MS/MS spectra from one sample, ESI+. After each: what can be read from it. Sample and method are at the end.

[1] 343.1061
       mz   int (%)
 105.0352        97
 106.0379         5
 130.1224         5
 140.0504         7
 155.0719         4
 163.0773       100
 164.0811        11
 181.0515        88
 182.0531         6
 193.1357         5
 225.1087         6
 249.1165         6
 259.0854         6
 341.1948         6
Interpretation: Tentatively COc1cc(C(=O)OCC2OC(O)C(O)C(O)C2O)cc(OC)c1O or a related isomer (C15H20O10, [M+H-H2O]+). Confidence 0.51. Retention 3.3 min.
Peaks:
105.0352: C7H5O+
155.0719: C8H11O3+
163.0773: C10H11O2+
181.0515: C9H9O4+
Candidates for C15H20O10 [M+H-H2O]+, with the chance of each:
COc1cc(C(=O)OCC2OC(O)C(O)C(O)C2O)cc(OC)c1O 0.30
Benzoic acid + 1O, 2MeO, O-Hex, COc1cc(C(=O)OC2OC(CO)C(O)C(O)C2O)cc(OC)c1O 0.08
COc1cc(C(=O)OC2C(O)OC(CO)C(O)C2O)cc(OC)c1O 0.05
COc1cc(C(=O)OC2C(O)C(O)OC(CO)C2O)cc(OC)c1O (in silico) 0.04
something else 0.53

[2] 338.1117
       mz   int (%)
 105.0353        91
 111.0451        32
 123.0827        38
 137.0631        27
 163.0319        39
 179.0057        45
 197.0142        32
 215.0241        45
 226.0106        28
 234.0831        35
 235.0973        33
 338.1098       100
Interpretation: Best ion formula, uncertain: C18H18NaO5+. What was isolated is the M+1 isotope of that ion. Retention 3.2 min.

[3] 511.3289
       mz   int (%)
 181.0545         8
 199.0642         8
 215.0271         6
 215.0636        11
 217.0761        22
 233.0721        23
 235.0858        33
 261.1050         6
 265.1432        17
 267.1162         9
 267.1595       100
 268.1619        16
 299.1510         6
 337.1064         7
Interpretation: The ion is C26H48NaO8+. A better scan would help confirm this. Confidence 0.93. Retention 3.1 min.

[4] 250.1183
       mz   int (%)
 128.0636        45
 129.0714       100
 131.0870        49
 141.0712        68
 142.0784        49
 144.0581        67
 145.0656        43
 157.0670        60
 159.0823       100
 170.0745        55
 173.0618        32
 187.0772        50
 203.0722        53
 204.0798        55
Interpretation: Best ion formula, uncertain: C14H17O4+. What was isolated is the M+1 isotope of that ion. Confidence 0.84. Retention 3.1 min.

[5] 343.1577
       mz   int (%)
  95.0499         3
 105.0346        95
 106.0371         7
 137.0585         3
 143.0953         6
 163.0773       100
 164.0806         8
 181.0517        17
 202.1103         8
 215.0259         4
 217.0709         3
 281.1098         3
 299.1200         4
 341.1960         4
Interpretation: [M+H]+ of C20H22O5; best candidate, uncertain: Di(propylene glycol) dibenzoate, CC(COCC(C)OC(=O)c1ccccc1)OC(=O)c1ccccc1. Confidence 0.59. Retention 2.9 min.
Peaks:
105.0346: C7H5O+
163.0773: C10H11O2+
181.0517: C9H9O4+
Candidates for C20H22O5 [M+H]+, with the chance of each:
Di(propylene glycol) dibenzoate, CC(COCC(C)OC(=O)c1ccccc1)OC(=O)c1ccccc1 0.59
2-(2-benzoyloxypropoxy)propyl benzoate, CC(COC(=O)c1ccccc1)OCC(C)OC(=O)c1ccccc1 0.11
3-(3-benzoyloxypropoxy)propyl benzoate, O=C(OCCCOCCCOC(=O)c1ccccc1)c1ccccc1 0.10
2-(1-benzoyloxypropan-2-yloxy)propyl benzoate, CC(COC(=O)c1ccccc1)OC(C)COC(=O)c1ccccc1 0.09
something else 0.11

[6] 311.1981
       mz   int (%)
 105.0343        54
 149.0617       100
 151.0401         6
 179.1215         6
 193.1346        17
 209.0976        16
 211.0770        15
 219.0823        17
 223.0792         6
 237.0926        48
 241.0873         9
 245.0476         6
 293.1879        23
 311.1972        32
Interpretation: The ion is C16H27N2O4+. A better scan would help confirm this. Confidence 0.91. Retention 3.3 min.
Peaks:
105.0343: C7H5O+
149.0617: C9H9O2+
151.0401: C8H7O3+
193.1346: C11H17N2O+
293.1879: C16H25N2O3+
311.1972: C16H27N2O4+ precursor

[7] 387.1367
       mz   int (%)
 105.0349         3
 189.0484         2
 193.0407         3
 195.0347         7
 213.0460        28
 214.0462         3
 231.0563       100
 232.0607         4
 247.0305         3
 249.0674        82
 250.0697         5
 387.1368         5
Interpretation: Likely metal adduct ion. Confidence 0.60. Retention 3.0 min.

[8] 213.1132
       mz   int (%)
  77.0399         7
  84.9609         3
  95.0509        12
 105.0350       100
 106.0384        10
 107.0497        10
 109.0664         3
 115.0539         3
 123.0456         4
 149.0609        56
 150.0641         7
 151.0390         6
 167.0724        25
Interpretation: Ion C11H17O4+, likely [M+H]+ of C11H16O4; structure open. A better scan would help confirm this. Confidence 0.80. Retention 2.5 min.
Peaks:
77.0399: C6H5+
95.0509: C6H7O+
105.0350: C7H5O+
107.0497: C7H7O+
123.0456: C7H7O2+
149.0609: C9H9O2+
151.0390: C8H7O3+
167.0724: C9H11O3+
Candidates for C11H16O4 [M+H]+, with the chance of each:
4-(3-hydroxypropyl)-2,6-dimethoxyphenol, COc1cc(CCCO)cc(OC)c1O 0.10
2-[2-hydroxyethoxy(phenyl)methoxy]ethanol, OCCOC(OCCO)c1ccccc1 0.03
something else 0.87

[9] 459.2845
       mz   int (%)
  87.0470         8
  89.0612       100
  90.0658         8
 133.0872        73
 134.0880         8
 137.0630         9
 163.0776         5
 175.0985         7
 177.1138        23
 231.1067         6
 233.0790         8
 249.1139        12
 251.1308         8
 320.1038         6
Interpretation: [M+H]+ of C20H42O11, probably decaethylene glycol, OCCOCCOCCOCCOCCOCCOCCOCCOCCOCCO. Confidence 0.85. Retention 3.1 min.
Peaks:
89.0612: C4H9O2+ (*CCOCCO)
133.0872: C6H13O3+ (*CCOCCOCCO)
163.0776: C10H11O2+
175.0985: C8H15O4+
177.1138: C8H17O4+ (*CCOCCOCCOCCO)
233.0790: C13H13O4+
249.1139: C14H17O4+
251.1308: C14H19O4+
Candidates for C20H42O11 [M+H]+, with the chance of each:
decaethylene glycol, OCCOCCOCCOCCOCCOCCOCCOCCOCCOCCO 0.85
something else 0.15

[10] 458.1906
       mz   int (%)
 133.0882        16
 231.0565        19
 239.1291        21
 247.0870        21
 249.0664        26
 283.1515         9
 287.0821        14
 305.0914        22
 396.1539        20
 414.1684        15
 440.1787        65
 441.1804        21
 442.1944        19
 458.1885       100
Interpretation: Losses from the precursor: H2O to 440.1787. Candidate ion formulas, none certain: C21H29N3NaO7+ (91% of fragment height); C23H28N3O7+ (91% of fragment height). Top candidate: [M+Na]+ of C21H29N3O7. Assuming C21H29N3NaO7+: peaks explained: 440.1787 C21H27N3NaO6+, 305.0914 C18H13N2O3+, 287.0821 C18H11N2O2+, 133.0882 C6H13O3+. Retention 3.0 min.

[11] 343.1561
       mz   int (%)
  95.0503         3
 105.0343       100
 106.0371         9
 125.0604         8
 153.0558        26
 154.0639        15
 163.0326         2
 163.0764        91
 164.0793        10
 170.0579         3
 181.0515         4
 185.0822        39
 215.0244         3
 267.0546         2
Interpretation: Likely Di(propylene glycol) dibenzoate, CC(COCC(C)OC(=O)c1ccccc1)OC(=O)c1ccccc1 or a close isomer (C20H22O5, [M+H]+). Confidence 0.74. Retention 2.3 min.
Peaks:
105.0343: C7H5O+
125.0604: C7H9O2+
153.0558: C8H9O3+
163.0764: C10H11O2+
181.0515: C9H9O4+
185.0822: C9H13O4+
Candidates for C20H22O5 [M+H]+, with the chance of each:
Di(propylene glycol) dibenzoate, CC(COCC(C)OC(=O)c1ccccc1)OC(=O)c1ccccc1 0.41
2-(2-benzoyloxypropoxy)propyl benzoate, CC(COC(=O)c1ccccc1)OCC(C)OC(=O)c1ccccc1 0.19
3-(3-benzoyloxypropoxy)propyl benzoate, O=C(OCCCOCCCOC(=O)c1ccccc1)c1ccccc1 0.09
2-(1-benzoyloxypropan-2-yloxy)propyl benzoate, CC(COC(=O)c1ccccc1)OC(C)COC(=O)c1ccccc1 0.07
something else 0.24

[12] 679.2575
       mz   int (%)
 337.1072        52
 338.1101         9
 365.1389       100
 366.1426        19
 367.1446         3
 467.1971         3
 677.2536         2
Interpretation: Candidate ion formulas, none certain: C33H43O15+ (95% of fragment height). Retention 2.9 min.

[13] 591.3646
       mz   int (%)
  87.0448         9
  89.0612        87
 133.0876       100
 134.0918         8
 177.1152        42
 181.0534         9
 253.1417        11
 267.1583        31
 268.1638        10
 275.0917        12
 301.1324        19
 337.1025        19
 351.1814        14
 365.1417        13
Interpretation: [M+H]+ of C26H54O14; best candidate, uncertain: HO-PEG13-OH, OCCOCCOCCOCCOCCOCCOCCOCCOCCOCCOCCOCCOCCO. A better scan would help confirm this. Confidence 0.69. Retention 3.4 min.
Peaks:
87.0448: C4H7O2+
89.0612: C4H9O2+
133.0876: C6H13O3+
253.1417: C14H21O4+
267.1583: C15H23O4+
275.0917: C15H15O5+
301.1324: C14H21O7+
337.1025: C9H21O13+
Candidates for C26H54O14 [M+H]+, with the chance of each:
HO-PEG13-OH, OCCOCCOCCOCCOCCOCCOCCOCCOCCOCCOCCOCCOCCO 0.69
something else 0.31

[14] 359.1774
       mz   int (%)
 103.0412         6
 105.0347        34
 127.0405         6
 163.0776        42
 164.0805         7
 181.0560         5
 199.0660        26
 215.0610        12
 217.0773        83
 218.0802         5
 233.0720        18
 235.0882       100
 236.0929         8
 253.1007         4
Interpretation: Candidate ion formulas, none certain: C20H24FN2O3+ (94% of fragment height). Retention 3.1 min.

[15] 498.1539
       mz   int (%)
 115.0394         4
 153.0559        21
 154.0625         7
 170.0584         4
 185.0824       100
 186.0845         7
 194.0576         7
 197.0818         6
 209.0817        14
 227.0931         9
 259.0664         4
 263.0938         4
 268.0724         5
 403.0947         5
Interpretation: Best ion formula, uncertain: C19H29N3NaO9S+. Another ion of the same compound would help confirm this. Confidence 0.86. Retention 2.5 min.
Peaks:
153.0559: C8H9O3+
185.0824: C9H13O4+
197.0818: C10H13O4+
259.0664: C11H15O5S+

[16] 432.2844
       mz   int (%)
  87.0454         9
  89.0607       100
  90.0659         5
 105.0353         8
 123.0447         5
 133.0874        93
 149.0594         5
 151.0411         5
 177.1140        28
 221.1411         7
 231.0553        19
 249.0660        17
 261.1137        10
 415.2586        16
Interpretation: [M+NH4]+ of C18H38O10, probably Nonaethylene glycol, OCCOCCOCCOCCOCCOCCOCCOCCOCCO. Confidence 0.87. Retention 3.0 min.
Peaks:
87.0454: C4H7O2+
89.0607: C4H9O2+ (*CCOCCO)
105.0353: C7H5O+
123.0447: C7H7O2+
133.0874: C6H13O3+ (*CCOCCOCCO)
149.0594: C9H9O2+
151.0411: C8H7O3+
177.1140: C8H17O4+ (*CCOCCOCCOCCO)
221.1411: C10H21O5+ (*CCOCCOCCOCCOCCO)
415.2586: C18H39O10+
Candidates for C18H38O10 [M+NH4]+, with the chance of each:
Nonaethylene glycol, OCCOCCOCCOCCOCCOCCOCCOCCOCCO 0.87
something else 0.13

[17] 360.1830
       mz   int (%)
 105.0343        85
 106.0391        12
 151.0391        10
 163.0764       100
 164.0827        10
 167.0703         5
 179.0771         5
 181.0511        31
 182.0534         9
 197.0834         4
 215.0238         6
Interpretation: [M+NH4]+ of C20H22O5; best candidate, uncertain: Di(propylene glycol) dibenzoate, CC(COCC(C)OC(=O)c1ccccc1)OC(=O)c1ccccc1. Class: Benzene and substituted derivatives. Confidence 0.61. Retention 2.3 min.
Peaks:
105.0343: C7H5O+
151.0391: C8H7O3+
163.0764: C10H11O2+
167.0703: C9H11O3+
181.0511: C9H9O4+
197.0834: C10H13O4+
Candidates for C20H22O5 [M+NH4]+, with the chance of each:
Di(propylene glycol) dibenzoate, CC(COCC(C)OC(=O)c1ccccc1)OC(=O)c1ccccc1 0.61
2-(2-benzoyloxypropoxy)propyl benzoate, CC(COC(=O)c1ccccc1)OCC(C)OC(=O)c1ccccc1 0.14
2-(1-benzoyloxypropan-2-yloxy)propyl benzoate, CC(COC(=O)c1ccccc1)OC(C)COC(=O)c1ccccc1 0.06
3-(3-benzoyloxypropoxy)propyl benzoate, O=C(OCCCOCCCOC(=O)c1ccccc1)c1ccccc1 0.04
something else 0.15

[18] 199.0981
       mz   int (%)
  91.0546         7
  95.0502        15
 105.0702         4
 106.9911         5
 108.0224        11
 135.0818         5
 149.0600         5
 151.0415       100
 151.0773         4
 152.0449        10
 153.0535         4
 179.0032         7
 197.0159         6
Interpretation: Ion C10H15O4+, likely [M+H]+ of C10H14O4; structure open. Much of the strong signal is not assigned to this ion. Retention 2.3 min.

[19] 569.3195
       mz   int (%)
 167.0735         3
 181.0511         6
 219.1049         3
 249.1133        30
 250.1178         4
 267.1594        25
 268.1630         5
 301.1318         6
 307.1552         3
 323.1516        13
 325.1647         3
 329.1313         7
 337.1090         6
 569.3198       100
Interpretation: Likely dodecaethylene glycol, OCCOCCOCCOCCOCCOCCOCCOCCOCCOCCOCCOCCO or a close isomer (C24H50O13, [M+Na]+). Another ion of the same compound would help confirm this. Confidence 0.71. Retention 3.3 min.
Peaks:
181.0511: C9H9O4+
219.1049: C13H15O3+
301.1318: C14H21O7+
337.1090: C11H22NaO10+
569.3198: C24H50NaO13+ precursor

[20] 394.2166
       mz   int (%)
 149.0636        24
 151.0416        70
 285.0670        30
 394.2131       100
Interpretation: Ion C23H28N3O3+, likely [M+H]+ of C23H27N3O3; structure open. A better scan would help confirm this. Confidence 0.73. Retention 2.9 min.
Candidates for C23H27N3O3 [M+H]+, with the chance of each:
CCOc1cc(C(=O)N(C)CCCc2cc(-c3ccccc3)n[nH]2)ccc1OC 0.05
CCOc1ccc(C(=O)NCCCc2cn(-c3ccccc3)nc2C)cc1OC 0.04
CCOc1ccc(C(=O)N2CCCN(Cc3ccc(C#N)cc3)CC2)cc1OC 0.04
something else 0.87

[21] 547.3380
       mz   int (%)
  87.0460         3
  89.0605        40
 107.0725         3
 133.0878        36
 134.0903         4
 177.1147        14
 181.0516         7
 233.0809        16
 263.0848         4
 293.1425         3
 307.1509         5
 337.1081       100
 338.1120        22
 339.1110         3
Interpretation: The ion is C24H51O13+. Much of the strong signal is not assigned to this ion. Retention 3.3 min.

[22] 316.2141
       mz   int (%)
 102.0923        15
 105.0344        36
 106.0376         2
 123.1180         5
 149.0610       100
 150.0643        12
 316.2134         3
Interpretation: Ion C16H30NO5+, likely [M+H]+ of C16H29NO5; structure open. A better scan would help confirm this. Confidence 0.81. Retention 2.4 min.
Peaks:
102.0923: C5H12NO+
105.0344: C7H5O+
123.1180: C9H15+
149.0610: C9H9O2+
316.2134: C16H30NO5+ precursor
Candidates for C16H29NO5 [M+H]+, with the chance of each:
COC(=O)CCC(=O)OCCN1C(C)(C)CC(O)CC1(C)C 0.09
CC1(C)CC(OC(=O)CCCC(=O)O)CC(C)(C)N1CCO (in silico) 0.03
something else 0.88

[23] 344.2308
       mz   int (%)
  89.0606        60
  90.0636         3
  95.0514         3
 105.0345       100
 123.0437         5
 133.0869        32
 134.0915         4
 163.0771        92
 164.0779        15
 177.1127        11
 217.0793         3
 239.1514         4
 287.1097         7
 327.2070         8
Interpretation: [M+NH4]+ of C14H30O8, probably heptaethylene glycol, OCCOCCOCCOCCOCCOCCOCCO. Class: Organooxygen compounds. Confidence 0.88. Retention 2.6 min.
Peaks:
89.0606: C4H9O2+ (*CCOCCO)
105.0345: C7H5O+
123.0437: C7H7O2+
133.0869: C6H13O3+ (*CCOCCOCCO)
163.0771: C10H11O2+
177.1127: C8H17O4+ (*CCOCCOCCOCCO)
Candidates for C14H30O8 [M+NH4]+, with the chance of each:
heptaethylene glycol, OCCOCCOCCOCCOCCOCCOCCO 0.88
something else 0.12

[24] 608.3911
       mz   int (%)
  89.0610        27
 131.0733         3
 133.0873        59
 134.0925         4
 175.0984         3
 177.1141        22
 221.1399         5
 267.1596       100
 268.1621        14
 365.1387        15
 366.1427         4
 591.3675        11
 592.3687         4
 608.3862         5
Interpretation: [M+NH4]+ of C26H54O14; best candidate, uncertain: HO-PEG13-OH, OCCOCCOCCOCCOCCOCCOCCOCCOCCOCCOCCOCCOCCO. Confidence 0.62. Retention 3.4 min.
Peaks:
89.0610: C4H9O2+
133.0873: C6H13O3+
177.1141: C8H17O4+
221.1399: C10H21O5+
267.1596: C15H23O4+
591.3675: C26H55O14+
608.3862: C26H58NO14+ precursor
Candidates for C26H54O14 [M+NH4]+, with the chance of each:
HO-PEG13-OH, OCCOCCOCCOCCOCCOCCOCCOCCOCCOCCOCCOCCOCCO 0.62
something else 0.38

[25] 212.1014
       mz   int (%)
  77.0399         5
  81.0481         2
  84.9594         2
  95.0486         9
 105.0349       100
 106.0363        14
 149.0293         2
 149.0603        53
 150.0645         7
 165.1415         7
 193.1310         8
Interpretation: [M+H]+ of C11H14O4; best candidate, uncertain: 2-(2-Hydroxyethoxy)ethyl benzoate, O=C(OCCOCCO)c1ccccc1. What was isolated is the M+1 isotope of that ion. Confidence 0.51. Retention 2.2 min.

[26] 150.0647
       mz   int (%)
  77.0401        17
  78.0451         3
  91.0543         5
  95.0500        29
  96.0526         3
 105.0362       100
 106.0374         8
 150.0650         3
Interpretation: Best ion formula, uncertain: C7H8N3O+. A better scan would help confirm this. Much of the strong signal is not assigned to this ion. Retention 2.8 min.

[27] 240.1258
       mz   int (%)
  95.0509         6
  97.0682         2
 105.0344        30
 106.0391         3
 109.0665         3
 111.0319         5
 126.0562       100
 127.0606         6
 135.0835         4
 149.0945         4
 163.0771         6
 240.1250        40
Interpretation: Ion C12H18NO4+, likely [M+H]+ of C12H17NO4; structure open. Confidence 0.75. Retention 2.8 min.
Peaks:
95.0509: C6H7O+
105.0344: C7H5O+
126.0562: C6H8NO2+
163.0771: C10H11O2+
240.1250: C12H18NO4+ precursor

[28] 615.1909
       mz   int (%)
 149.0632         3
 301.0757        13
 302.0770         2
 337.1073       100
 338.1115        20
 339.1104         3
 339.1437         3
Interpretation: Candidate ion formulas, none certain: C27H35O16+ (95% of fragment height). Top candidate: [M+H]+ of C27H34O16. Assuming C27H35O16+: assigned ions: 337.1073 C20H17O5+, 301.0757 C9H17O11+. Retention 2.7 min.

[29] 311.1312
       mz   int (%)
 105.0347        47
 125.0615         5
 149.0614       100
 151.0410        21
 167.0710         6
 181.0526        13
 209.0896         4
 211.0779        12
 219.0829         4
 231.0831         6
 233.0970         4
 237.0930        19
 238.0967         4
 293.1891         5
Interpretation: Best ion formula, uncertain: C19H19O4+. A better scan would help confirm this. Confidence 0.82. Retention 3.3 min.
Peaks:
105.0347: C7H5O+
125.0615: C7H9O2+
149.0614: C9H9O2+
151.0410: C8H7O3+
167.0710: C9H11O3+
211.0779: C14H11O2+
219.0829: C16H11O+
231.0831: C17H11O+
237.0930: C16H13O2+

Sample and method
Organism: Homo sapiens
MS platform: maXis
Preparation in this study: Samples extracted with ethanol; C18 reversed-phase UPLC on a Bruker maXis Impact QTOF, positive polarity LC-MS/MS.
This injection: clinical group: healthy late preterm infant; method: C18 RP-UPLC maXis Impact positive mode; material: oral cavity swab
